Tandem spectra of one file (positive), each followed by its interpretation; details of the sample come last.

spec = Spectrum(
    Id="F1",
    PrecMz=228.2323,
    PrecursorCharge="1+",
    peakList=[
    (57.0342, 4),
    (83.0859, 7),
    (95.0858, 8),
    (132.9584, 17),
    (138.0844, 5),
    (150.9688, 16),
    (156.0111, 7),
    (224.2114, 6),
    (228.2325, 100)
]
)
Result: Ion formula C14H30NO+; adduct and structure open. This scan alone may not settle the call. Observed at 0.3 min.

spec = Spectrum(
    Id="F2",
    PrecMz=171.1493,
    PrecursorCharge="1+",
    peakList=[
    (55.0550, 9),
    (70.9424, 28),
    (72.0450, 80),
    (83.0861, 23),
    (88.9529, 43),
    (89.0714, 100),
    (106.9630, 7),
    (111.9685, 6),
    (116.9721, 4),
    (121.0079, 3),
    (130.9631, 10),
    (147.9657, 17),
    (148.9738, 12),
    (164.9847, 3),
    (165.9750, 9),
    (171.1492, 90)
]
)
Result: Ion C9H19N2O+, likely [M+H]+ of C9H18N2O; structure open. Observed at 0.3 min.
Annotated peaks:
m/z 55.0550 C4H7+ loss of C5H12N2O
m/z 72.0450 C3H6NO+ loss of C6H13N
m/z 83.0861 C6H11+ loss of C3H8N2O
m/z 89.0714 C3H9N2O+ loss of C6H10
m/z 171.1492 C9H19N2O+ precursor
Possible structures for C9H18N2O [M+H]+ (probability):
0.27 3-Cyclohexyl-1,1-dimethylurea, CN(C)C(=O)NC1CCCCC1
0.73 none of these

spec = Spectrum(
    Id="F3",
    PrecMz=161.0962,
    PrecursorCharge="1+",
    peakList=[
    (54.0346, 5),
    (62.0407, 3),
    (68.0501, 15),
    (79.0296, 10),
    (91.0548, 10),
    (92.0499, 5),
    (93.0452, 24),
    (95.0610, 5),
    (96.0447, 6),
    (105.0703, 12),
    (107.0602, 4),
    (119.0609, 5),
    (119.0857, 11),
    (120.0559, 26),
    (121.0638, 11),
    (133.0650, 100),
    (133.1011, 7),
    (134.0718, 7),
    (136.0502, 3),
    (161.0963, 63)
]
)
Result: Best ion formula, uncertain: C11H13O+. Observed at 0.3 min.
Annotated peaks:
m/z 91.0548 C7H7+ loss of C4H6O
m/z 105.0703 C8H9+ loss of C3H4O
m/z 119.0857 C9H11+ loss of C2H2O
m/z 133.0650 C9H9O+ loss of C2H4
m/z 133.1011 C10H13+ loss of CO
m/z 161.0963 C11H13O+ precursor

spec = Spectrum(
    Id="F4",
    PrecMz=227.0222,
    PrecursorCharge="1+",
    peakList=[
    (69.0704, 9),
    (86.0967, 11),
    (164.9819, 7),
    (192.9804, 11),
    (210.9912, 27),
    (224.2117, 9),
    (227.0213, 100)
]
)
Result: Reads as inorganic or metal-containing ion. This scan alone may not settle the call. Observed at 0.6 min.

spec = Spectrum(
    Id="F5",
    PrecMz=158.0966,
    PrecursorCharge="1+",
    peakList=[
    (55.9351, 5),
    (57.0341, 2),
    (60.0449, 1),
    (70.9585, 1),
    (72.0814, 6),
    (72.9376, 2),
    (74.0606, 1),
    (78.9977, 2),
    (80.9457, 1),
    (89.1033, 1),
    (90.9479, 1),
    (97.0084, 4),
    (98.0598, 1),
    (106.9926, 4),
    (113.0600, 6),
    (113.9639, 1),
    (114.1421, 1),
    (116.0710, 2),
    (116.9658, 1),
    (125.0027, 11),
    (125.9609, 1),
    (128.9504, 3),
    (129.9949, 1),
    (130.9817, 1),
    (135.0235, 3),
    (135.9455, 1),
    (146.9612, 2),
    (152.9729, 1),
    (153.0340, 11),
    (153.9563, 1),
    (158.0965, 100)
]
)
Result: Not annotated. Observed at 0.4 min.

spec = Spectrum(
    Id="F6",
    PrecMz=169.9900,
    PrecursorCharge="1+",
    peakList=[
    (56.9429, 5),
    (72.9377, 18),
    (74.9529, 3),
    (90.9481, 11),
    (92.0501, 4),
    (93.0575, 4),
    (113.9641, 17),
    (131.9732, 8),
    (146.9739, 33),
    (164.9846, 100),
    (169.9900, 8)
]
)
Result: Reads as inorganic or metal-containing ion. Observed at 0.3 min.

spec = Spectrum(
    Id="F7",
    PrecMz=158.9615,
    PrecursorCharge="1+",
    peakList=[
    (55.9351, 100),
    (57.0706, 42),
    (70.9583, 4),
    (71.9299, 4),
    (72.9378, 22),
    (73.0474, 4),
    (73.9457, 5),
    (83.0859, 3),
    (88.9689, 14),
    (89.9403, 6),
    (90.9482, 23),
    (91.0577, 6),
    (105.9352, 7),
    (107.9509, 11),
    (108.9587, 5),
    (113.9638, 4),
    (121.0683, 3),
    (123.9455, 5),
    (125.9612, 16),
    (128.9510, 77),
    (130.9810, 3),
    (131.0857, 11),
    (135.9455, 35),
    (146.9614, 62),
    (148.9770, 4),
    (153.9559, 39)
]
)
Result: Reads as inorganic or metal-containing ion. Observed at 0.3 min.

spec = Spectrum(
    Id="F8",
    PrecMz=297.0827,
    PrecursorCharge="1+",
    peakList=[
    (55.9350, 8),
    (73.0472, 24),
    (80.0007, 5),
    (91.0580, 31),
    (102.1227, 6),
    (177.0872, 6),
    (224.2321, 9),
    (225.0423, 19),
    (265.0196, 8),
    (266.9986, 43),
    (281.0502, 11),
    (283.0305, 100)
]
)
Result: Probably not a sample metabolite as such: iron adduct ion, FeC10H25O4S+. Observed at 0.3 min.

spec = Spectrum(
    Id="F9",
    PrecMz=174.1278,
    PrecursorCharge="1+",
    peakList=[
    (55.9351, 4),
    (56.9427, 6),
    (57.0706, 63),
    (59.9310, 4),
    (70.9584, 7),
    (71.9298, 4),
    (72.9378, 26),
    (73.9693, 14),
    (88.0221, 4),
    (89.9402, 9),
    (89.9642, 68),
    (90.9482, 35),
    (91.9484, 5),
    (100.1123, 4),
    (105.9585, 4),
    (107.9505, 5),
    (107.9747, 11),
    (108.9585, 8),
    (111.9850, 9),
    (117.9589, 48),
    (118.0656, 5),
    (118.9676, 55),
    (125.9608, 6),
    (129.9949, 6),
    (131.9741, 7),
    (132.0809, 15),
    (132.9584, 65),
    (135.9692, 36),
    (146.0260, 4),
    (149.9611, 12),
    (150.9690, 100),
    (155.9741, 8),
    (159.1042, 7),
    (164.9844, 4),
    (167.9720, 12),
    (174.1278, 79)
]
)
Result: Ion formula C12H16N+; adduct and structure open. Much of the strong signal is not assigned to this ion. Observed at 0.3 min.

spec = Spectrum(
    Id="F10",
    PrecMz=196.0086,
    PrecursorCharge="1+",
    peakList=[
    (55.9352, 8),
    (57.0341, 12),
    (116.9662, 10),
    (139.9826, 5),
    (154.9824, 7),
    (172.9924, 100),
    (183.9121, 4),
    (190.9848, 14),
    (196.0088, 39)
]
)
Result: Reads as inorganic or metal-containing ion. Observed at 0.5 min.

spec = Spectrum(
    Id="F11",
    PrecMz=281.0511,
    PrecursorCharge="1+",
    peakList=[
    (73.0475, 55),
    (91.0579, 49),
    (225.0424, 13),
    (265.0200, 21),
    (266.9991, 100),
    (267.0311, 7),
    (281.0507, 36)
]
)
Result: Reads as siloxane background ion. Observed at 0.3 min.

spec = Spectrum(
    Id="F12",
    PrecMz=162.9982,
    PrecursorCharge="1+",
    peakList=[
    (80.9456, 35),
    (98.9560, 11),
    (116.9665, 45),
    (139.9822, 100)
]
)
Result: Reads as inorganic or metal-containing ion. Observed at 0.5 min.

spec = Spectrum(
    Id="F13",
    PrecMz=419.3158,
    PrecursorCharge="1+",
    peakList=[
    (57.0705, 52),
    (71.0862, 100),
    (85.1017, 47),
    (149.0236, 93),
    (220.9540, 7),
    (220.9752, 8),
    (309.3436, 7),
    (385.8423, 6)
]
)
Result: Small ions: 85.1017 C6H13+, 71.0862 C5H11+. Observed at 0.5 min.

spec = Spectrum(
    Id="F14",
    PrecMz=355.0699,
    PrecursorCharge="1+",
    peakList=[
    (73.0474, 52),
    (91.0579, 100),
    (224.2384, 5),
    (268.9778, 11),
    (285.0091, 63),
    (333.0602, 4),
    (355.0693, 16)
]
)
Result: Reads as siloxane background ion. Observed at 0.3 min.

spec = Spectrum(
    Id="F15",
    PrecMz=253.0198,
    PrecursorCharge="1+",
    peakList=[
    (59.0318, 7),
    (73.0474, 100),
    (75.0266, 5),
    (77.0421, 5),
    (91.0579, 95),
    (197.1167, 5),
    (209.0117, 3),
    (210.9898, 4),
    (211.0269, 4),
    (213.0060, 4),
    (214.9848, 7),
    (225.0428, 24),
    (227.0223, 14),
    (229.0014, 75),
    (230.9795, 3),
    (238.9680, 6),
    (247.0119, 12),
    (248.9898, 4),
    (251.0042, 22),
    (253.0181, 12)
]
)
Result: Probably not a sample metabolite as such: iron adduct ion, FeC7H17O4S+. Observed at 0.2 min.

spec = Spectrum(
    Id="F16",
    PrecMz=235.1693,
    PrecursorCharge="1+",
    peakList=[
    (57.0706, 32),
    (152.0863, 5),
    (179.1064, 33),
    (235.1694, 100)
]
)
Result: Likely 3,5-Ditert-butyl-4-hydroxybenzaldehyde, CC(C)(C)c1cc(C=O)cc(C(C)(C)C)c1O or a close isomer (C15H22O2, [M+H]+). Observed at 0.3 min.
Annotated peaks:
m/z 57.0706 C4H9+ loss of C11H14O2
m/z 179.1064 C11H15O2+ loss of C4H8
m/z 235.1694 C15H23O2+ precursor
Possible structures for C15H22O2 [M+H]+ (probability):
0.44 3,5-Ditert-butyl-4-hydroxybenzaldehyde, CC(C)(C)c1cc(C=O)cc(C(C)(C)C)c1O
0.11 3,5-Di-tert-butylsalicylaldehyde, CC(C)(C)c1cc(C=O)c(O)c(C(C)(C)C)c1
0.45 none of these

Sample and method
Instrument: Q Exactive HF
Run type: blank
Method: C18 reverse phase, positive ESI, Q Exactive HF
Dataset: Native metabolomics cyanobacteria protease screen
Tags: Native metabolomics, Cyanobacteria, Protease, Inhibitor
